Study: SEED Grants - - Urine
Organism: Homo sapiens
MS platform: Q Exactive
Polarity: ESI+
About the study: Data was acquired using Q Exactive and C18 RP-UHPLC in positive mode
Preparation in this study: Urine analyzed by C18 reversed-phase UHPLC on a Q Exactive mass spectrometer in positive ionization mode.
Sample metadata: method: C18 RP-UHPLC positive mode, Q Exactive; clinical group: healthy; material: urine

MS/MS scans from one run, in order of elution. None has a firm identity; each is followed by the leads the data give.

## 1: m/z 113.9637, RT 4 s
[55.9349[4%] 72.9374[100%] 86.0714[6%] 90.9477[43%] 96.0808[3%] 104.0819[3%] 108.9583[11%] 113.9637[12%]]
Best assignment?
Reads as iron adduct ion (FeC2H4NO+).

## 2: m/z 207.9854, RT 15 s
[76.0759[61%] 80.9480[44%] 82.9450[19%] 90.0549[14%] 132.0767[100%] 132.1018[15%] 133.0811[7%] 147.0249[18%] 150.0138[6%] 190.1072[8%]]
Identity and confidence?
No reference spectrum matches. Formula: undetermined.

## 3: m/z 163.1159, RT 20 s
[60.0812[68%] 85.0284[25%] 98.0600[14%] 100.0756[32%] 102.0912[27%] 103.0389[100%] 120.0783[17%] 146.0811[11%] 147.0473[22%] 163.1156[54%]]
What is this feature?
Ion formula probably C7H16NO3+. What was isolated is the M+1 isotope of that ion.

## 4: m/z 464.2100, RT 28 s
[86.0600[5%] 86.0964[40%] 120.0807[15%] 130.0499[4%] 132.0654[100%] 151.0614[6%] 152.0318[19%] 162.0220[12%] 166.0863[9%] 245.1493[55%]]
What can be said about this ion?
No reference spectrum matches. Formula: undetermined. Low-mass fragments fit 151.0614 C6H7N4O+, 132.0654 C5H10NO3+, 120.0807 C8H10N+, 86.0964 C5H12N+, 86.0600 C4H8NO+. Often a marker: 86.0964 (leucine or isoleucine immonium); isomers are possible.

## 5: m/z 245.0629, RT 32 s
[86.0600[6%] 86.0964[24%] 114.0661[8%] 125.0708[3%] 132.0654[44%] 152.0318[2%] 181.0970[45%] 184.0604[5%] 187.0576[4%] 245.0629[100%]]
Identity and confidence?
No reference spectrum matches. Formula: undetermined. Low-mass fragments fit 125.0708 C6H9N2O+, 114.0661 C4H8N3O+, 86.0600 C4H8NO+.

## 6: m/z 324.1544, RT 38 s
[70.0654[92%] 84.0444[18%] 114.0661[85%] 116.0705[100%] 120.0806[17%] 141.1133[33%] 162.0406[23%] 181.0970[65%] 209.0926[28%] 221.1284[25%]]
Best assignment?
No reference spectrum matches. Tentative formulas, best first: C15H22N3O5+ (score 0.21, explains 86%). Low-mass fragments fit 141.1133 C6H13N4+, 116.0705 C5H10NO2+, 114.0661 C4H8N3O+, 84.0444 C4H6NO+, 70.0654 C4H8N+. Often a marker: 84.0444 (glutamate or glutamine fragment), 70.0654 (proline immonium); isomers are possible.

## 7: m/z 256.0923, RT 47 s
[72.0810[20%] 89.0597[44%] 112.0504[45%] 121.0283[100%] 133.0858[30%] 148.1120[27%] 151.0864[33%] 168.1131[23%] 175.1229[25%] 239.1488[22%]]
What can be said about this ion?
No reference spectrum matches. Tentative formulas, best first: C10H14N3O5+ (score 0.47, explains 63%). Low-mass fragments fit 168.1131 C8H14N3O+, 151.0864 C8H11N2O+, 133.0858 C6H13O3+, 112.0504 C4H6N3O+, 89.0597 C4H9O2+. Often a marker: 133.0858 (polyethylene glycol unit), 89.0597 (polyethylene glycol unit); isomers are possible.

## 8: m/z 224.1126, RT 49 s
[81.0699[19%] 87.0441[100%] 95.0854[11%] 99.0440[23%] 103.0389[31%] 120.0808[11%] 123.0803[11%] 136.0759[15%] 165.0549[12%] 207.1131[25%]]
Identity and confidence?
Main product ions: 103.0389 C4H7O3+, 99.0440 C5H7O2+, 87.0441 C4H7O2+. Ion formula probably C8H18NO6+.

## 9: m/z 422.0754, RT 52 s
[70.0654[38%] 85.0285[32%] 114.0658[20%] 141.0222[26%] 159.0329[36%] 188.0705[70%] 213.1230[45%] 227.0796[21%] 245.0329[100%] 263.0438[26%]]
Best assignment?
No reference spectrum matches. Formula: undetermined. Low-mass fragments fit 114.0658 C4H8N3O+, 85.0285 C4H5O2+, 70.0654 C4H8N+. Often a marker: 70.0654 (proline immonium); isomers are possible.

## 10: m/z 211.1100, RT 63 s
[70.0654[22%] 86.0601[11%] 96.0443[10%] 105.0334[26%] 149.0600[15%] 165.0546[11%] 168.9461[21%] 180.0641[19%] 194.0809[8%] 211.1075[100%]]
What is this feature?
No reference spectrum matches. Formula: undetermined.

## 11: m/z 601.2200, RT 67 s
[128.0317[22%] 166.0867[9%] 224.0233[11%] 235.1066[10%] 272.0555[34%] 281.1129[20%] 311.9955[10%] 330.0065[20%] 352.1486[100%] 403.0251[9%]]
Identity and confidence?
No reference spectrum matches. Formula: undetermined. Low-mass fragments fit 166.0867 C9H12NO2+.

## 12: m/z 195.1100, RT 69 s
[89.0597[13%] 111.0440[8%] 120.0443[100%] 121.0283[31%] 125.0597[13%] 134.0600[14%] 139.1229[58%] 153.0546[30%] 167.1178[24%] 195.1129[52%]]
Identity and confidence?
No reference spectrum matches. Formula: undetermined. Low-mass fragments fit 139.1229 C8H15N2+, 89.0597 C4H9O2+.

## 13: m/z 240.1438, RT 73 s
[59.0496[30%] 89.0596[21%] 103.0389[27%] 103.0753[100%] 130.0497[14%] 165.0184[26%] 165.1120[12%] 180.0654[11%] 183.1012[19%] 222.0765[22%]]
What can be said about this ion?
Peaks explained: 103.0753 C5H11O2+, 103.0389 C4H7O3+, 89.0596 C4H9O2+, 59.0496 C3H7O+. Ion formula probably C9H22NO6+.

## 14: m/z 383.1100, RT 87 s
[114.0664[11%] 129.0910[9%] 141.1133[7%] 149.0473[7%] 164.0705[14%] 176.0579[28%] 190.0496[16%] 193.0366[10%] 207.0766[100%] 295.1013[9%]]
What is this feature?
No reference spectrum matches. Formula: undetermined. Low-mass fragments fit 141.1133 C6H13N4+, 129.0910 C7H13O2+.

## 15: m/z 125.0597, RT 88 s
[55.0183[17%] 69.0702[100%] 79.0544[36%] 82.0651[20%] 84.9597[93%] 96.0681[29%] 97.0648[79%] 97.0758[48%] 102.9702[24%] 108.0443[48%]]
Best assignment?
Ion formula probably C7H9O2+. Possibly formed in the source.
